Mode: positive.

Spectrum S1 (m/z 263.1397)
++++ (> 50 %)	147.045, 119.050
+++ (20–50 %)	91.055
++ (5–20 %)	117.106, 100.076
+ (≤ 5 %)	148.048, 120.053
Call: Ion C14H19N2O3+, likely [M+H]+ of C14H18N2O3; structure open. RT 1.9 min.
Fragment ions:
91.055: C7H7+ (C7H12N2O3 lost)
100.076: C5H10NO+ (C9H9NO2 lost)
119.050: C8H7O+ (C6H12N2O2 lost)
147.045: C9H7O2+ (C5H12N2O lost)

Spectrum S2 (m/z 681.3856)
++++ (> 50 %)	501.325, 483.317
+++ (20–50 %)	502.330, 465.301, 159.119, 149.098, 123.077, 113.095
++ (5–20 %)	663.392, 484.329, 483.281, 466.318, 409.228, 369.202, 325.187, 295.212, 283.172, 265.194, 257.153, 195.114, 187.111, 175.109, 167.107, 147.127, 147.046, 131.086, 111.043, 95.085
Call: Tentative composition C36H57O12+. Class: Steroids and steroid derivatives. RT 2.6 min.
Fragment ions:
95.085: C7H11+
111.043: C6H7O2+
113.095: C7H13O+
131.086: C10H11+
167.107: C10H15O2+
187.111: C13H15O+
257.153: C17H21O2+
265.194: C20H25+
283.172: C19H23O2+
295.212: C14H31O6+
325.187: C14H29O8+
369.202: C23H29O4+
465.301: C23H45O9+
483.281: C22H43O11+ (C14H14O lost)
483.317: C23H47O10+ (C13H10O2 lost)
Candidates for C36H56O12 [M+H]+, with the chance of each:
CC(C)(O)CCC(=O)C(C)(O)C1C(O)CC2(C)C3CC=C4C(CC(OC5OC(CO)C(O)C(O)C5O)C(=O)C4(C)C)C3(C)C(=O)CC12C 16%
not listed 84%

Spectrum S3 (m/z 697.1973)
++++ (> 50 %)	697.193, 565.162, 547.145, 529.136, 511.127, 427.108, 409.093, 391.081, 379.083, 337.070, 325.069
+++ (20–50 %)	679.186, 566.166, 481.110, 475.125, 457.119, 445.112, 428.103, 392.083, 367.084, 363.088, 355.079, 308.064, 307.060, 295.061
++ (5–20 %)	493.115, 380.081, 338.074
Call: Ion C31H37O18+, likely [M+H]+ of C31H36O18; structure open. A better scan would help confirm this. RT 1.9 min.
Fragment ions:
295.061: C17H11O5+
307.060: C18H11O5+
325.069: C18H13O6+
337.070: C19H13O6+
363.088: C21H15O6+
409.093: C22H17O8+
427.108: C15H23O14+
445.112: C22H21O10+
457.119: C16H25O15+
493.115: C19H25O15+
511.127: C19H27O16+ (C12H10O2 lost)
679.186: C31H35O17+ (H2O lost)
697.193: precursor

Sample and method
Instrument: Maxis II HD Bruker q-TOF
Material: 3-chloro-2-hydroxy-6-(4-hydroxy-2-methoxy-6-methoxycarbonylphenoxy)-4-methylbenzoic acid
Run type: standard
Dataset: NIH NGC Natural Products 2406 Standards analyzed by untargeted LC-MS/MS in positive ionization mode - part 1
Keywords: Natural Products, NIH, Standards, Spectral libraries, Pure compounds
